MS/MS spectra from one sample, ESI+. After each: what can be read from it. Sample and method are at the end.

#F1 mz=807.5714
415.284 ; intensité 100 / 416.285 ; intensité 42 / 433.290 ; intensité 27 / 449.257 ; intensité 17 "C25H37O7+" / 434.280 ; intensité 7 / 136.084 ; intensité 6 / 173.142 ; intensité 6 / 188.045 ; intensité 6 / 545.182 ; intensité 6 / 415.144 ; intensité 5
ID: Best ion formula, uncertain: C48H80NaO8+. Estimated probability 0.67. Elutes at 5.2 min.

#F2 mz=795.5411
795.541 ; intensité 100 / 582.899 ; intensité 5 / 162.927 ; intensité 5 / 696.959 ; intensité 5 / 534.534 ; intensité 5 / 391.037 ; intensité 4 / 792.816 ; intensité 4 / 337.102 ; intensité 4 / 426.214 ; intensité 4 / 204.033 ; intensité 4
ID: Best ion formula, uncertain: C39H80NaO14+. Another ion of the same compound would help confirm this. Elutes at 5.7 min.

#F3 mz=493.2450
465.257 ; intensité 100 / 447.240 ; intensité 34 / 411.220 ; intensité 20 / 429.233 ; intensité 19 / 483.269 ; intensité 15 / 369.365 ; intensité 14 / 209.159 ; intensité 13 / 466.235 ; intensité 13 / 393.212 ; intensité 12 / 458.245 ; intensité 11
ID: Neutral losses: HCN to 466.235, CH2O2 to 447.240. Elutes at 4.6 min.

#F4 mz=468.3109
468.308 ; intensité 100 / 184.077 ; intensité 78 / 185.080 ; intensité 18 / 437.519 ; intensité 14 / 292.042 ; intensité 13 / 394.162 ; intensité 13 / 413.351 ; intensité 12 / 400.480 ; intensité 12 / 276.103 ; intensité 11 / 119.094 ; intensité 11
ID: Ion formula C22H47NO7P+; adduct and structure open. This scan alone may not settle the call. Elutes at 5.4 min.

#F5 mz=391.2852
355.265 ; intensité 100 "C24H35O2+ loss of 2 H2O" / 373.275 ; intensité 72 "C24H37O3+ loss of H2O" / 337.253 ; intensité 37 "C24H33O+ loss of 3 H2O" / 356.270 ; intensité 18 / 374.279 ; intensité 14 / 338.257 ; intensité 10 / 391.288 ; intensité 10 "C24H39O4+ (precursor)" / 161.136 ; intensité 9 / 319.240 ; intensité 8 / 241.162 ; intensité 6
ID: [M+H]+ of C24H38O4; best candidate, uncertain: 12-Ketolithocholic acid, CC(CCC(=O)O)C1CCC2C3CCC4CC(O)CCC4(C)C3CC(=O)C12C. Estimated probability 0.56. Elutes at 4.9 min.
Structure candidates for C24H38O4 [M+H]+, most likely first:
- 12-Ketolithocholic acid, CC(CCC(=O)O)C1CCC2C3CCC4CC(O)CCC4(C)C3CC(=O)C12C 0.56
- CC(CCC(=O)O)C1CCC2C3CCC4CCCCC4(C)C3C(=O)C(O)C12C 0.07
- 3beta-Hydroxy-11-oxo-5beta-cholan-24-oic Acid, CC(CCC(=O)O)C1CCC2C3CCC4CC(O)CCC4(C)C3C(=O)CC12C 0.04
- 3a,7k-chenodeoxy-cholic-acid, CC(CCC(=O)O)C1CCC2C3C(=O)CC4CC(O)CCC4(C)C3CCC12C 0.04
- 7beta-Hydroxy-12-oxo-5beta-cholan-24-oic Acid, CC(CCC(=O)O)C1CCC2C3C(O)CC4CCCCC4(C)C3CC(=O)C12C 0.04
- something else 0.25

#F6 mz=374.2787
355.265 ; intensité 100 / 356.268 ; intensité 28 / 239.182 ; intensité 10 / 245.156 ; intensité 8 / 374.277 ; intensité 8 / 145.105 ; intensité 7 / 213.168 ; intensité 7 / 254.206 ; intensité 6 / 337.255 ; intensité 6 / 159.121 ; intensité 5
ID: Candidate ion formulas, none certain: C22H36N3O2+, score 0.23. Elutes at 4.5 min.

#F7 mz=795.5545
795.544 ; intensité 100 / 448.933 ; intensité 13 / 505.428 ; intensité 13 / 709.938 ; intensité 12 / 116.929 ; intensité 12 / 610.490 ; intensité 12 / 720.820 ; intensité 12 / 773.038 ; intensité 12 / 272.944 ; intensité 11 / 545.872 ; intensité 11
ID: Best ion formula, uncertain: C43H81NaO9P+. Another ion of the same compound would help confirm this. Elutes at 5.6 min.

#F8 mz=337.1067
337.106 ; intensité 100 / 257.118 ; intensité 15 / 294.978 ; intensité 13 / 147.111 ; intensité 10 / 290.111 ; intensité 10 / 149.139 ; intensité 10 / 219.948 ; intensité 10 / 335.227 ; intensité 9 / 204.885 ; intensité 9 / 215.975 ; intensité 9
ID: Best ion formula, uncertain: C18H18NaO5+. Another ion of the same compound would help confirm this. Elutes at 5.6 min.

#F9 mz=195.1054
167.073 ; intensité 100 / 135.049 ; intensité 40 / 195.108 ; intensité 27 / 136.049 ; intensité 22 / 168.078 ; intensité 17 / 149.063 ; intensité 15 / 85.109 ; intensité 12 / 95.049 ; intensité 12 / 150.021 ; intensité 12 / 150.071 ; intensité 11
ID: Neutral losses: C2H6O to 149.063. Elutes at 5.0 min.

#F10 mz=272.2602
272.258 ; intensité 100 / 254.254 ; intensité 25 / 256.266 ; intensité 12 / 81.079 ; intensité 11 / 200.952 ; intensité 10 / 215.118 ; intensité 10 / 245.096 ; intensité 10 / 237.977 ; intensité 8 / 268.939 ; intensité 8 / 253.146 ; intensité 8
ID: Best ion formula, uncertain: C16H34NO2+. This scan alone may not settle the call. Elutes at 4.9 min.

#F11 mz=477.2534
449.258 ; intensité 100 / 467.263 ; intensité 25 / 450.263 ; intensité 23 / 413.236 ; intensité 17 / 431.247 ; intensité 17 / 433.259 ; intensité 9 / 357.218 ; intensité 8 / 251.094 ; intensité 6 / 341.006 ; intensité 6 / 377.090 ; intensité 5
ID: Neutral losses: CO to 449.258, CH2O2 to 431.247, CH2O2 + H2O to 413.236. Candidate ion formulas, none certain: C24H37N4O4S+, score 0.12. Elutes at 5.2 min.

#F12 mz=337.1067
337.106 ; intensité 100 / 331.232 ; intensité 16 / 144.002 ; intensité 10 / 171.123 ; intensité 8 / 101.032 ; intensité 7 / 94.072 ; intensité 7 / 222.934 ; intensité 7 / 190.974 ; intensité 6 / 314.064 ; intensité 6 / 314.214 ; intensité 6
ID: Best ion formula, uncertain: C20H17O5+. This scan alone may not settle the call. Elutes at 5.0 min.

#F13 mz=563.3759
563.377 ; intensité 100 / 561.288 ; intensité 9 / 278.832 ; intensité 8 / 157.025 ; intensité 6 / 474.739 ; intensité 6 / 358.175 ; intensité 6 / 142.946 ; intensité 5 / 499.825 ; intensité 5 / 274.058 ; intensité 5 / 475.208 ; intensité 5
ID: Best ion formula, uncertain: C27H56NaO10+. Another ion of the same compound would help confirm this. Elutes at 4.6 min.

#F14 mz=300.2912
282.281 ; intensité 100 "C18H36NO+ loss of H2O" / 283.290 ; intensité 28 / 300.292 ; intensité 13 "C18H38NO2+ (precursor)" / 200.118 ; intensité 8 / 264.274 ; intensité 8 / 221.228 ; intensité 8 "C16H29+ loss of C2H9NO2" / 227.994 ; intensité 7 / 246.982 ; intensité 7 / 213.139 ; intensité 7 / 235.250 ; intensité 7
ID: Likely formula C18H37NO2 ([M+H]+, ion C18H38NO2+). Estimated probability 0.77. Elutes at 5.4 min.

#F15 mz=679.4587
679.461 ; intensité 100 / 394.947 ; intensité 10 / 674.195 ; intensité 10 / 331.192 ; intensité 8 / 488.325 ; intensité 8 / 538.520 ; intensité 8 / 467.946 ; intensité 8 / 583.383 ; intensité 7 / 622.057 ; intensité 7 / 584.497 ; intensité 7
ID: Best ion formula, uncertain: C33H68NaO12+. Another ion of the same compound would help confirm this. Elutes at 5.1 min.

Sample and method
Source: Homo sapiens
Instrument: impact
Extract: ethanol-water (9:1)
Material: feces
Method: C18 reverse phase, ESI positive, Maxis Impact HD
Clinical group: healthy
Time: day 6
Study: Malawi Legume Study
Tags: Stool, metabolomics
